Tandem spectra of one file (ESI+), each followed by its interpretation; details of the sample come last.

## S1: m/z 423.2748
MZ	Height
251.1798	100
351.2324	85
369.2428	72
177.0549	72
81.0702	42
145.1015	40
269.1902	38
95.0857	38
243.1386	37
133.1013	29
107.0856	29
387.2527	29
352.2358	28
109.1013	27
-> C24H39O6+; most likely C24H38O6 as [M+H]+. No structure assigned. Retention 199 s.
Assigned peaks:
  m/z 387.2527 C24H35O4+ loss of 2 H2O
  m/z 369.2428 C24H33O3+ loss of 3 H2O
  m/z 351.2324 C24H31O2+ loss of H8O4
  m/z 177.0549 C10H9O3+
  m/z 145.1015 C11H13+
  m/z 133.1013 C10H13+
  m/z 109.1013 C8H13+
  m/z 107.0856 C8H11+
  m/z 95.0857 C7H11+
  m/z 81.0702 C6H9+

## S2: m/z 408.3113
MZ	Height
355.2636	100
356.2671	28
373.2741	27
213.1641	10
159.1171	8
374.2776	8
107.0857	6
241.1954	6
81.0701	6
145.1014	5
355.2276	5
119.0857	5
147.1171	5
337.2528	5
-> Tentatively 7alpha-hydroxy-3-oxo-5beta-cholan-24-oate, CC(CCC(=O)O)C1CCC2C3C(O)CC4CC(=O)CCC4(C)C3CCC12C or a related isomer (C24H38O4, [M+NH4]+). Class: Steroids and steroid derivatives. Retention 218 s.
Ranked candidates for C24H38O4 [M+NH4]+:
  Apocholic acid, CC(CCC(=O)O)C1CCC2=C3CCC4CC(O)CCC4(C)C3CC(O)C21C, p=0.30
  7alpha-hydroxy-3-oxo-5beta-cholan-24-oate, CC(CCC(=O)O)C1CCC2C3C(O)CC4CC(=O)CCC4(C)C3CCC12C, p=0.12
  something else, p=0.58
Assigned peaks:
  m/z 373.2741 C24H37O3+ loss of H2O + NH3
  m/z 355.2636 C24H35O2+ loss of 2 H2O + NH3
  m/z 337.2528 C24H33O+ loss of H9NO3
  m/z 213.1641 C16H21+
  m/z 159.1171 C12H15+
  m/z 147.1171 C11H15+
  m/z 145.1014 C11H13+
  m/z 119.0857 C9H11+
  m/z 107.0857 C8H11+
  m/z 81.0701 C6H9+

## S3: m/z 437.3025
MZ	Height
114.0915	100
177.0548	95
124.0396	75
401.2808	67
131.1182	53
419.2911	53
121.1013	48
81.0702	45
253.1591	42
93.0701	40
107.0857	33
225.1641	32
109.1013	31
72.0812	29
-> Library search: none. Formula: undetermined. Precursor loses H2O to 419.2911, 2 H2O to 401.2808. By mass alone: 131.1182 C6H15N2O+, 124.0396 C6H6NO2+, 114.0915 C6H12NO+, 109.1013 C8H13+, 107.0857 C8H11+, 93.0701 C7H9+, 81.0702 C6H9+, 72.0812 C4H10N+. Retention 200 s.

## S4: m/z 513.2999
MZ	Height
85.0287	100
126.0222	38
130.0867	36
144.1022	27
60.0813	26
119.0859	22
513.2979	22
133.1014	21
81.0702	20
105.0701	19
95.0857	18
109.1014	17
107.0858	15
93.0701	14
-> Best ion formula, uncertain: C26H45N2O6S+. This scan alone may not settle the call. Retention 219 s.
Assigned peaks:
  m/z 513.2979 precursor
  m/z 144.1022 C7H14NO2+
  m/z 133.1014 C10H13+
  m/z 130.0867 C6H12NO2+
  m/z 126.0222 C2H8NO3S+
  m/z 119.0859 C9H11+
  m/z 109.1014 C8H13+
  m/z 107.0858 C8H11+
  m/z 105.0701 C8H9+
  m/z 95.0857 C7H11+
  m/z 93.0701 C7H9+
  m/z 85.0287 C4H5O2+
  m/z 81.0702 C6H9+
  m/z 60.0813 C3H10N+

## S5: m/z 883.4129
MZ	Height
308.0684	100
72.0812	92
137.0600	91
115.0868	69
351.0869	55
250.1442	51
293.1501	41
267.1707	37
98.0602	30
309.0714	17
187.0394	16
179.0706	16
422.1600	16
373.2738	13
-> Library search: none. Formula: undetermined. By mass alone: 137.0600 C8H9O2+, 115.0868 C5H11N2O+, 98.0602 C5H8NO+, 72.0812 C4H10N+. Retention 217 s.

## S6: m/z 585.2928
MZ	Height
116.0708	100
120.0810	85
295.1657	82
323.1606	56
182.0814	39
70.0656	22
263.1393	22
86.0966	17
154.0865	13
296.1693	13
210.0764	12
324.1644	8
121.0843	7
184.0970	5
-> C30H41N4O8+; most likely C30H40N4O8 as [M+H]+. No structure assigned. Retention 213 s.
Assigned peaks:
  m/z 323.1606 C16H23N2O5+
  m/z 295.1657 C15H23N2O4+
  m/z 263.1393 C14H19N2O3+
  m/z 210.0764 C10H12NO4+
  m/z 184.0970 C9H14NO3+
  m/z 182.0814 C9H12NO3+
  m/z 154.0865 C8H12NO2+
  m/z 120.0810 C8H10N+
  m/z 116.0708 C5H10NO2+
  m/z 86.0966 C5H12N+
  m/z 70.0656 C4H8N+

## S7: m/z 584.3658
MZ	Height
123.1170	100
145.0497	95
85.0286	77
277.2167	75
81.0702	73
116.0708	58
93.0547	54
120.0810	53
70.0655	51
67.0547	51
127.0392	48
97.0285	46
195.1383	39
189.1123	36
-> Best ion formula, uncertain: C27H54NO12+. Retention 200 s.
Assigned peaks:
  m/z 277.2167 C18H29O2+
  m/z 195.1383 C12H19O2+
  m/z 189.1123 C9H17O4+
  m/z 145.0497 C6H9O4+
  m/z 127.0392 C6H7O3+
  m/z 123.1170 C9H15+
  m/z 97.0285 C5H5O2+
  m/z 93.0547 C3H9O3+
  m/z 85.0286 C4H5O2+
  m/z 81.0702 C6H9+
  m/z 67.0547 C5H7+

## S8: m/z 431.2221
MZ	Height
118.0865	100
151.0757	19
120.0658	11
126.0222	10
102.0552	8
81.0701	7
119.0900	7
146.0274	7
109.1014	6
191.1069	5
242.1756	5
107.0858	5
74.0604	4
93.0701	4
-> C20H35N2O6S+; most likely C20H31NO6S as [M+NH4]+. No structure assigned. Retention 205 s.
Ranked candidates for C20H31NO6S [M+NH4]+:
  Cc1c(O)cc2c(c1C)OC(C)(CCCC(C)C(=O)NCCS(=O)(=O)O)CC2 (in silico), p=0.15
  something else, p=0.85
Assigned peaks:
  m/z 242.1756 C13H24NO3+
  m/z 191.1069 C12H15O2+
  m/z 151.0757 C9H11O2+
  m/z 146.0274 C5H8NO2S+
  m/z 126.0222 C2H8NO3S+
  m/z 120.0658 C4H10NO3+
  m/z 118.0865 C5H12NO2+
  m/z 109.1014 C8H13+
  m/z 107.0858 C8H11+
  m/z 102.0552 C4H8NO2+
  m/z 93.0701 C7H9+
  m/z 81.0701 C6H9+
  m/z 74.0604 C3H8NO+

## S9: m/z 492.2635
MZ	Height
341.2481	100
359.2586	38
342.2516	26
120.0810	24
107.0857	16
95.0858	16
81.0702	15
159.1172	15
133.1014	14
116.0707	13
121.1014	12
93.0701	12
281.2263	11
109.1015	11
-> Best ion formula, uncertain: C23H42NO8S+. Retention 202 s.

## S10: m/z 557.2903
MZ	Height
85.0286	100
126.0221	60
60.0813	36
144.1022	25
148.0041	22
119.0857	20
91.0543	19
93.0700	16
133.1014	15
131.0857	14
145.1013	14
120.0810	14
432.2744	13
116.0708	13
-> Best ion formula, uncertain: C27H45N2O8S+. Retention 209 s.
Ranked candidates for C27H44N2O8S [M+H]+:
  C[N+](C)(C)CC(CC(=O)[O-])OC(=O)CCCCC=CCC=CCC=CCC=CCC(=O)NCCS(=O)(=O)O (in silico), p=0.12
  something else, p=0.88
Assigned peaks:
  m/z 432.2744 C25H38NO5+
  m/z 145.1013 C11H13+
  m/z 144.1022 C7H14NO2+
  m/z 133.1014 C10H13+
  m/z 131.0857 C10H11+
  m/z 126.0221 C2H8NO3S+
  m/z 120.0810 C8H10N+
  m/z 119.0857 C9H11+
  m/z 116.0708 C5H10NO2+
  m/z 93.0700 C7H9+
  m/z 91.0543 C7H7+
  m/z 85.0286 C4H5O2+
  m/z 60.0813 C3H10N+

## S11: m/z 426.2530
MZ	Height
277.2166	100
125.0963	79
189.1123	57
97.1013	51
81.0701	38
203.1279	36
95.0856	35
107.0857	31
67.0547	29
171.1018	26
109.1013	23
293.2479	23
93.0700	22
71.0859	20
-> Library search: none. Formula: undetermined. By mass alone: 171.1018 C9H15O3+, 125.0963 C8H13O+, 109.1013 C8H13+, 107.0857 C8H11+, 97.1013 C7H13+, 95.0856 C7H11+, 93.0700 C7H9+, 81.0701 C6H9+, 71.0859 C5H11+, 67.0547 C5H7+. Retention 215 s.

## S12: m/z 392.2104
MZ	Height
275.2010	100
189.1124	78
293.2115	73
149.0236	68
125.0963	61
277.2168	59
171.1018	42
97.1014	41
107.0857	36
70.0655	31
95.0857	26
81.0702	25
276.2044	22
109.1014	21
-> Best ion formula, uncertain: C18H34NO6S+. This scan alone may not settle the call. Retention 214 s.
Assigned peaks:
  m/z 293.2115 C18H29O3+ loss of H5NO3S
  m/z 189.1124 C9H17O4+
  m/z 171.1018 C9H15O3+
  m/z 149.0236 C8H5O3+
  m/z 125.0963 C8H13O+
  m/z 109.1014 C8H13+
  m/z 107.0857 C8H11+
  m/z 97.1014 C7H13+
  m/z 95.0857 C7H11+
  m/z 81.0702 C6H9+

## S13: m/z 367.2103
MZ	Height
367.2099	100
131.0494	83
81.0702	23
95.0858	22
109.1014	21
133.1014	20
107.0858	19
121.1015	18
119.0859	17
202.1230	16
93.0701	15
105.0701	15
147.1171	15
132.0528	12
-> Best ion formula, uncertain: C18H32NaO6+. Retention 211 s.
Assigned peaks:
  m/z 367.2099 precursor
  m/z 147.1171 C11H15+
  m/z 133.1014 C10H13+
  m/z 131.0494 C9H7O+
  m/z 119.0859 C9H11+
  m/z 109.1014 C8H13+
  m/z 107.0858 C8H11+
  m/z 105.0701 C8H9+
  m/z 95.0858 C7H11+
  m/z 93.0701 C7H9+
  m/z 81.0702 C6H9+

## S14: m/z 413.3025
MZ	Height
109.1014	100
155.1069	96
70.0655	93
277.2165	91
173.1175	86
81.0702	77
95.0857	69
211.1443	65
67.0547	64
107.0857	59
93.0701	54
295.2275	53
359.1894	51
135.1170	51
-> Best ion formula, uncertain: C22H41N2O5+. This scan alone may not settle the call. Retention 215 s.
Assigned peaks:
  m/z 295.2275 C18H31O3+
  m/z 277.2165 C18H29O2+
  m/z 211.1443 C11H19N2O2+
  m/z 173.1175 C9H17O3+
  m/z 155.1069 C9H15O2+
  m/z 135.1170 C10H15+
  m/z 109.1014 C8H13+
  m/z 107.0857 C8H11+
  m/z 95.0857 C7H11+
  m/z 93.0701 C7H9+
  m/z 81.0702 C6H9+
  m/z 70.0655 C4H8N+
  m/z 67.0547 C5H7+

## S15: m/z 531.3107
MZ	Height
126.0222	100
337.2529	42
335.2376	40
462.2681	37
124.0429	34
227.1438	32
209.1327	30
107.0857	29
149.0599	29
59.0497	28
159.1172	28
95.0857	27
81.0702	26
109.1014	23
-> Best ion formula, uncertain: C26H47N2O7S+. Retention 207 s.
Assigned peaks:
  m/z 227.1438 C16H19O+
  m/z 159.1172 C12H15+
  m/z 149.0599 C9H9O2+
  m/z 126.0222 C2H8NO3S+
  m/z 124.0429 C3H10NO2S+
  m/z 109.1014 C8H13+
  m/z 107.0857 C8H11+
  m/z 95.0857 C7H11+
  m/z 81.0702 C6H9+
  m/z 59.0497 C3H7O+

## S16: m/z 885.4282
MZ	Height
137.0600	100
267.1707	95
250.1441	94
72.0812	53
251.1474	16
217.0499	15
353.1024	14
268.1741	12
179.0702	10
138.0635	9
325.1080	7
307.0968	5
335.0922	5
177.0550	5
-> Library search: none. Formula: undetermined. By mass alone: 137.0600 C8H9O2+, 72.0812 C4H10N+. Retention 213 s.

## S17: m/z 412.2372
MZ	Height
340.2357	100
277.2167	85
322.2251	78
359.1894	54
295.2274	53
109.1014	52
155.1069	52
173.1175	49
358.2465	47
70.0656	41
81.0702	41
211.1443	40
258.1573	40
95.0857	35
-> Best ion formula, uncertain: C18H38NO7S+. Another ion of the same compound would help confirm this. Retention 215 s.
Assigned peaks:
  m/z 359.1894 C18H31O5S+ loss of 2 H2O + NH3
  m/z 173.1175 C9H17O3+
  m/z 155.1069 C9H15O2+
  m/z 109.1014 C8H13+
  m/z 95.0857 C7H11+
  m/z 81.0702 C6H9+
  m/z 70.0656 C4H8N+

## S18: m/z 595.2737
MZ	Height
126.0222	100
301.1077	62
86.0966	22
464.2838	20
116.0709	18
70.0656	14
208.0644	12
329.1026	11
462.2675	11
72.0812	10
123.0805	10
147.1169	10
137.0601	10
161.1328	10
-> Best ion formula, uncertain: C29H40N4NaO8+. This scan alone may not settle the call. Retention 205 s.
Assigned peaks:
  m/z 301.1077 C17H17O5+
  m/z 208.0644 C13H8N2O+•
  m/z 161.1328 C12H17+
  m/z 147.1169 C11H15+
  m/z 137.0601 C8H9O2+
  m/z 123.0805 C8H11O+
  m/z 116.0709 C5H10NO2+
  m/z 86.0966 C5H12N+
  m/z 72.0812 C4H10N+
  m/z 70.0656 C4H8N+

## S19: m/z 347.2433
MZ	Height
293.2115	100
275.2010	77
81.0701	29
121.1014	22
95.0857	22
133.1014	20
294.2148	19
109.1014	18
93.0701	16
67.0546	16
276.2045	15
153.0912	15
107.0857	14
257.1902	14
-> C18H35O6+; most likely C18H34O6 as [M+H]+. No structure assigned. Class: Fatty Acyls. Retention 217 s.
Ranked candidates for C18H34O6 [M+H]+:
  Phloionic acid, O=C(O)CCCCCCCC(O)C(O)CCCCCCCC(=O)O, p=0.30
  something else, p=0.70
Assigned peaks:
  m/z 293.2115 C18H29O3+ loss of 3 H2O
  m/z 275.2010 C18H27O2+ loss of H8O4
  m/z 257.1902 C18H25O+ loss of H10O5
  m/z 153.0912 C9H13O2+
  m/z 133.1014 C10H13+
  m/z 109.1014 C8H13+
  m/z 107.0857 C8H11+
  m/z 95.0857 C7H11+
  m/z 93.0701 C7H9+
  m/z 81.0701 C6H9+
  m/z 67.0546 C5H7+

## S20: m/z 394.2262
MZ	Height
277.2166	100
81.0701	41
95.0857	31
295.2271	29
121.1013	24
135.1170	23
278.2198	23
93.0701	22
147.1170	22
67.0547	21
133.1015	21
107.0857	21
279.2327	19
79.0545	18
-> C18H36NO6S+; most likely C18H32O6S as [M+NH4]+. No structure assigned. Retention 197 s.
Assigned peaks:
  m/z 295.2271 C18H31O3+ loss of H5NO3S
  m/z 147.1170 C11H15+
  m/z 135.1170 C10H15+
  m/z 133.1015 C10H13+
  m/z 107.0857 C8H11+
  m/z 95.0857 C7H11+
  m/z 93.0701 C7H9+
  m/z 81.0701 C6H9+
  m/z 79.0545 C6H7+
  m/z 67.0547 C5H7+

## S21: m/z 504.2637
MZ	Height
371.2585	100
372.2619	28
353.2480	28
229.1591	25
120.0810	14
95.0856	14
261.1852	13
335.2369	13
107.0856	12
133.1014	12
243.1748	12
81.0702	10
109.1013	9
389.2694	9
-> Ion formula C24H42NO8S+; adduct and structure open. Retention 208 s.

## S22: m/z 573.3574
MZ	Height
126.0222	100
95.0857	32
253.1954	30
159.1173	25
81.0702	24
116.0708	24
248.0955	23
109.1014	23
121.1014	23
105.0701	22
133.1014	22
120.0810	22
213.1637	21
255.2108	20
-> Best ion formula, uncertain: C29H53N2O7S+. Retention 220 s.
Assigned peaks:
  m/z 255.2108 C19H27+
  m/z 253.1954 C19H25+
  m/z 248.0955 C10H18NO4S+
  m/z 213.1637 C16H21+
  m/z 159.1173 C12H15+
  m/z 133.1014 C10H13+
  m/z 126.0222 C2H8NO3S+
  m/z 120.0810 C8H10N+
  m/z 116.0708 C5H10NO2+
  m/z 109.1014 C8H13+
  m/z 105.0701 C8H9+
  m/z 95.0857 C7H11+
  m/z 81.0702 C6H9+

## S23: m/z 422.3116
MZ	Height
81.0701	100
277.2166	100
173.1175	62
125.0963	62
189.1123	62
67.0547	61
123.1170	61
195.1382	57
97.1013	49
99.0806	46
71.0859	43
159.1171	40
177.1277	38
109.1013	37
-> Likely the lipid MG 18:1;O3 (C21H40O7, [M+NH4]+). Retention 218 s.
Assigned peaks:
  m/z 277.2166 C18H29O2+
  m/z 195.1382 C12H19O2+
  m/z 189.1123 C9H17O4+
  m/z 177.1277 C12H17O+
  m/z 173.1175 C9H17O3+
  m/z 159.1171 C12H15+
  m/z 125.0963 C8H13O+
  m/z 123.1170 C9H15+
  m/z 109.1013 C8H13+
  m/z 99.0806 C6H11O+
  m/z 97.1013 C7H13+
  m/z 81.0701 C6H9+
  m/z 71.0859 C5H11+
  m/z 67.0547 C5H7+

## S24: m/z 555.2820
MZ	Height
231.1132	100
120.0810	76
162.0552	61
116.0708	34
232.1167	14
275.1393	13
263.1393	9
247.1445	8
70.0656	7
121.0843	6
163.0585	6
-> Best ion formula, uncertain: C29H39N4O7+. Retention 222 s.
Assigned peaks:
  m/z 275.1393 C15H19N2O3+
  m/z 263.1393 C14H19N2O3+
  m/z 247.1445 C14H19N2O2+
  m/z 231.1132 C13H15N2O2+
  m/z 162.0552 C9H8NO2+
  m/z 120.0810 C8H10N+
  m/z 116.0708 C5H10NO2+
  m/z 70.0656 C4H8N+

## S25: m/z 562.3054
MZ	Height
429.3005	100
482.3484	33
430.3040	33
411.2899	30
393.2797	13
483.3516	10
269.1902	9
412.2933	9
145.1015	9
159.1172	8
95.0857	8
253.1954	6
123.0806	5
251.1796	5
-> Best ion formula, uncertain: C27H48NO9S+. Retention 219 s.

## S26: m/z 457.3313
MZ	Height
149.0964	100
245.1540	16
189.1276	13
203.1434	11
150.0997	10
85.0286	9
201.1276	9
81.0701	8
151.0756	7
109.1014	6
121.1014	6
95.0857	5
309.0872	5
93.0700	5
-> Best ion formula, uncertain: C29H45O4+. Retention 223 s.
Assigned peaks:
  m/z 245.1540 C16H21O2+
  m/z 203.1434 C14H19O+
  m/z 201.1276 C14H17O+
  m/z 189.1276 C13H17O+
  m/z 151.0756 C9H11O2+
  m/z 149.0964 C10H13O+
  m/z 109.1014 C8H13+
  m/z 95.0857 C7H11+
  m/z 93.0700 C7H9+
  m/z 85.0286 C4H5O2+
  m/z 81.0701 C6H9+

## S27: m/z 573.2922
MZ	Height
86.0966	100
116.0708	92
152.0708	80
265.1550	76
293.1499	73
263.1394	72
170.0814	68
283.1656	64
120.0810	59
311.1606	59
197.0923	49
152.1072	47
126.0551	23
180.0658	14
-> Best ion formula, uncertain: C29H41N4O8+. Another ion of the same compound would help confirm this. Retention 202 s.
Assigned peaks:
  m/z 311.1606 C15H23N2O5+
  m/z 293.1499 C15H21N2O4+
  m/z 283.1656 C14H23N2O4+
  m/z 265.1550 C14H21N2O3+
  m/z 263.1394 C14H19N2O3+
  m/z 197.0923 C9H13N2O3+
  m/z 180.0658 C9H10NO3+
  m/z 170.0814 C8H12NO3+
  m/z 152.1072 C9H14NO+
  m/z 152.0708 C8H10NO2+
  m/z 126.0551 C6H8NO2+
  m/z 120.0810 C8H10N+
  m/z 116.0708 C5H10NO2+
  m/z 86.0966 C5H12N+

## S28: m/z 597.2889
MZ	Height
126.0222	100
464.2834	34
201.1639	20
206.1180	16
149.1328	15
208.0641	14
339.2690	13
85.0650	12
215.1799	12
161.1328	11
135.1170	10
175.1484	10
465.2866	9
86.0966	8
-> [M+NH4]+ of C26H45NO9S2; probably Taurochenodeoxycholic acid 3-sulfate, CC(CCC(=O)NCCS(=O)(=O)O)C1CCC2C3C(O)CC4CC(OS(=O)(=O)O)CCC4(C)C3CCC12C or a near isomer. Class: Steroids and steroid derivatives. Retention 198 s.
Ranked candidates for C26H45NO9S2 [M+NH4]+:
  Taurochenodeoxycholic acid 3-sulfate, CC(CCC(=O)NCCS(=O)(=O)O)C1CCC2C3C(O)CC4CC(OS(=O)(=O)O)CCC4(C)C3CCC12C, p=0.37
  Taurochenodeoxycholic acid 7-sulfate, CC(CCC(=O)NCCS(=O)(=O)O)C1CCC2C3C(OS(=O)(=O)O)CC4CC(O)CCC4(C)C3CCC12C, p=0.13
  taurodeoxycholic acid 3-sulfate, CC(CCC(=O)NCCS(=O)(=O)O)C1CCC2C3CCC4CC(OS(=O)(=O)O)CCC4(C)C3CC(O)C12C, p=0.05
  something else, p=0.45
Assigned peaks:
  m/z 339.2690 C24H35O+
  m/z 215.1799 C16H23+
  m/z 208.0641 C7H14NO4S+
  m/z 206.1180 C12H16NO2+
  m/z 201.1639 C15H21+
  m/z 175.1484 C13H19+
  m/z 161.1328 C12H17+
  m/z 149.1328 C11H17+
  m/z 135.1170 C10H15+
  m/z 126.0222 C2H8NO3S+
  m/z 86.0966 C5H12N+
  m/z 85.0650 C5H9O+

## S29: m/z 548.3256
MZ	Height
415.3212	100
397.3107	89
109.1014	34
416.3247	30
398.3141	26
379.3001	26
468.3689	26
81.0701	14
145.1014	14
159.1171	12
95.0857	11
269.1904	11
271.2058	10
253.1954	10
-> Best ion formula, uncertain: C27H50NO8S+. Retention 217 s.

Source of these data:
Organism: Mus musculus
Acquired on: Q Exactive
Study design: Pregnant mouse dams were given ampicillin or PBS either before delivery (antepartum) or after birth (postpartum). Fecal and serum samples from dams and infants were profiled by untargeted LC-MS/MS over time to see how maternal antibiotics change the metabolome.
Preparation in this study: Feces extracted with cold 50% methanol (10 uL per mg), bead homogenized. UHPLC Kinetex C18, water/acetonitrile with 0.1% formic acid, 10 min gradient, Q Exactive, positive ESI, DDA.
Sample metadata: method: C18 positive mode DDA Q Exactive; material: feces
Title: Maternal Infant Mouse Antibiotics
